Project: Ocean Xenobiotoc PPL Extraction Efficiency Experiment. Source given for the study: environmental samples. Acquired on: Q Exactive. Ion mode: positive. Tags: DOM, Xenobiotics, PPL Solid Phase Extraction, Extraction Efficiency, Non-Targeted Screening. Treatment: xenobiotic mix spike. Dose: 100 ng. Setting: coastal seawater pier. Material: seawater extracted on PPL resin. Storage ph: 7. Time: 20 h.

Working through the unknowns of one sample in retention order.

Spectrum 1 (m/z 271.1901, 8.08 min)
strong (>30%): 271.1897 [C15H27O4+ (precursor)] 253.1799 [C15H25O3+ (loss of H2O)] 235.1692 [C15H23O2+ (loss of 2 H2O)] 207.1742 [C14H23O+ (loss of CH2O2 + H2O)] 189.1638 [C14H21+ (loss of CH6O4)] 147.1168 [C11H15+] 133.1013 121.1014 119.0858 [C9H11+] 109.1015 [C8H13+] 107.0858 [C8H11+] 95.0860 [C7H11+] 93.0704 [C7H9+] 83.0861 [C6H11+] 81.0705 [C6H9+]
medium (5-30%): 229.1589 225.1840 217.1588 [C15H21O+ (loss of 3 H2O)] 199.1481 [C15H19+ (loss of H8O4)] 175.1483 [C13H19+ (loss of C2H8O4)] 171.1169 [C13H15+] 161.1324 [C12H17+] 157.1011 [C12H13+] 151.1117 [C10H15O+] 137.0961 [C9H13O+] 135.1169 [C10H15+] 123.1169 [C9H15+] 123.0807 [C8H11O+] 111.0809 [C7H11O+] 109.0651 [C7H9O+] 105.0703 [C8H9+] 99.0808 [C6H11O+] 97.1016 [C7H13+] 97.0652 [C6H9O+] 91.0547 [C7H7+] 79.0548 [C6H7+]
Call: Tentatively the lipid FA 15:2;O2 (C15H26O4, [M+H]+). Estimated probability 0.66.

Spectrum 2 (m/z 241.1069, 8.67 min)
strong (>30%): 223.1692 223.0965 [C12H15O4+ (loss of H2O)] 195.1016 [C11H15O3+ (loss of CH2O2)] 177.0910 [C11H13O2+ (loss of CH2O2 + H2O)] 167.0339 [C8H7O4+ (loss of C4H10O)] 149.0961 [C10H13O+ (loss of C2H4O4)] 95.0860 [C7H11+]
medium (5-30%): 205.1588 205.0859 [C12H13O3+ (loss of 2 H2O)] 187.1482 179.1067 [C11H15O2+ (loss of CH2O3)] 177.1638 163.1481 163.1117 [C11H15O+ (loss of CH2O4)] 161.0961 [C11H13O+ (loss of CH4O4)] 159.0805 [C11H11O+ (loss of CH6O4)] 147.1168 145.1012 [C11H13+ (loss of CH4O5)] 139.0390 [C7H7O3+] 137.0961 [C9H13O+] 135.1169 [C10H15+] 135.0806 [C9H11O+] 131.0857 [C10H11+] 123.1170 [C9H15+] 123.0806 [C8H11O+] 121.1014 119.0858 [C9H11+] 113.0965 [C7H13O+] 111.0444 [C6H7O2+] 109.1015 [C8H13+] 107.0859 [C8H11+] 101.0237 [C4H5O3+] 99.0808 [C6H11O+] 93.0704 [C7H9+] 85.0290 [C4H5O2+] 81.0705 [C6H9+]
Call: C12H17O5+; most likely C12H16O5 as [M+H]+. No structure assigned. Estimated probability 0.87.

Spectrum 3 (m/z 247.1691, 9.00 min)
strong (>30%): 247.1694 [C16H23O2+ (precursor)] 201.1637 [C15H21+ (loss of CH2O2)] 159.1168 [C12H15+ (loss of C4H8O2)] 145.1011 [C11H13+] 124.0871 107.0859 [C8H11+]
medium (5-30%): 229.1583 [C16H21O+ (loss of H2O)] 229.1219 219.1749 [C15H23O+ (loss of CO)] 219.1381 [C14H19O2+ (loss of C2H4)] 205.1225 [C13H17O2+ (loss of C3H6)] 201.1273 [C14H17O+ (loss of C2H6O)] 191.1067 [C12H15O2+ (loss of C4H8)] 189.1272 [C13H17O+ (loss of C3H6O)] 187.1480 [C14H19+ (loss of C2H4O2)] 187.1117 [C13H15O+ (loss of C3H8O)] 173.1325 [C13H17+ (loss of C3H6O2)] 173.0962 [C12H13O+ (loss of C4H10O)] 163.1120 [C11H15O+ (loss of C5H8O)] 161.1325 [C12H17+ (loss of C4H6O2)] 161.0959 [C11H13O+ (loss of C5H10O)] 159.0807 [C11H11O+ (loss of C5H12O)] 149.0961 [C10H13O+ (loss of C6H10O)] 147.1171 [C11H15+] 147.0807 [C10H11O+] 135.1168 [C10H15+] 133.1012 131.0856 [C10H11+] 121.1016 119.0857 [C9H11+] 109.1016 [C8H13+] 105.0702 [C8H9+] 95.0860 [C7H11+] 93.0704 [C7H9+] 91.0548 [C7H7+] 81.0706 [C6H9+]
Call: Ion formula C16H23O2+; adduct and structure open. Estimated probability 1.00.

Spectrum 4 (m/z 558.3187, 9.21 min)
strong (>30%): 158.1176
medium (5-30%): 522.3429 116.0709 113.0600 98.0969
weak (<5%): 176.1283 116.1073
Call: Ranked ion formulas (unconfirmed): C28H49NO8P+ (score 0.71, explains 84%). If right, neutral C28H48NO8P, [M+H]+. Assuming C28H49NO8P+: fragments: 176.1283 C8H18NO3+, 158.1176 C8H16NO2+, 116.1073 C6H14NO+, 116.0709 C5H10NO2+, 113.0600 C6H9O2+, 98.0969 C6H12N+. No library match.

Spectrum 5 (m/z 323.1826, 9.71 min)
strong (>30%): 323.1841 [C16H28NaO5+ (precursor)] 305.2487
medium (5-30%): 305.2119 291.1964 291.1604 287.2016 277.2172 263.2014 263.1652 [C16H23O3+ (loss of H5NaO2)] 261.2189 173.1323 [C13H17+] 161.1324 [C12H17+] 159.1167 [C12H15+] 149.1325 [C11H17+] 149.0962 [C10H13O+] 147.1169 [C11H15+] 145.1011 [C11H13+] 137.0961 [C9H13O+] 135.1168 [C10H15+] 133.1012 123.1169 [C9H15+] 123.0806 [C8H11O+] 121.1013 119.0857 [C9H11+] 111.0807 [C7H11O+] 109.1014 [C8H13+] 109.0650 [C7H9O+] 107.0859 [C8H11+] 105.0702 [C8H9+] 95.0859 [C7H11+] 93.0704 [C7H9+] 91.0546 [C7H7+] 83.0861 [C6H11+] 81.0704 [C6H9+] 79.0548 [C6H7+]
weak (<5%): 97.0653 [C6H9O+]
Call: C16H28NaO5+; most likely C16H28O5 as [M+Na]+. No structure assigned. This ion alone may not settle the call. Estimated probability 0.90.

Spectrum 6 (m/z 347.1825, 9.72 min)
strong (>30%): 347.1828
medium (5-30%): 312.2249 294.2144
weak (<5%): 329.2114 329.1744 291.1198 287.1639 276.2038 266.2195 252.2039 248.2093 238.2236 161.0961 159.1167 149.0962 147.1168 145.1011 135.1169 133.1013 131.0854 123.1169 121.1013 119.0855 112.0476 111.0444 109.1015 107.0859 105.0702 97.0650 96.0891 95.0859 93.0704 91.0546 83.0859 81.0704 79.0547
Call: Ion formula probably C18H28NaO5+. This ion alone may not settle the call.

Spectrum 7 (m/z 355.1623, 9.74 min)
strong (>30%): 204.0632 [C9H11NNaO3+]
medium (5-30%): 355.1574 319.2268 271.0688 [C12H12N2NaO4+ (loss of C6H12)]
Call: Likely Isoxaben, CCC(C)(CC)c1cc(NC(=O)c2c(OC)cccc2OC)on1 (C18H24N2O4, [M+Na]+). Likely class: Benzene and substituted derivatives. Estimated probability 0.74.
Structure candidates for C18H24N2O4 [M+Na]+, most likely first: Isoxaben, CCC(C)(CC)c1cc(NC(=O)c2c(OC)cccc2OC)on1 74%; 10-(2-cyanoprop-2-enoyloxy)decyl 2-cyanoprop-2-enoate, C=C(C#N)C(=O)OCCCCCCCCCCOC(=O)C(=C)C#N 3%; not listed 23%

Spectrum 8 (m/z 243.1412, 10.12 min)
strong (>30%): 187.0786 [C9H15O2S+ (loss of C4H8)] 111.0807 [C7H11O+]
medium (5-30%): 243.1410 [C13H23O2S+ (precursor)] 195.1378 [C12H19O2+ (loss of CH4S)] 139.0753 [C8H11O2+] 109.1015 [C8H13+] 95.0859 [C7H11+] 83.0861 [C6H11+]
weak (<5%): 165.1638 [C12H21+ (loss of CH2O2S)] 151.1481 [C11H19+ (loss of C2H4O2S)] 149.1324 [C11H17+ (loss of C2H6O2S)]
Call: C13H23O2S+; most likely C13H22O2S as [M+H]+. No structure assigned. Estimated probability 0.72.
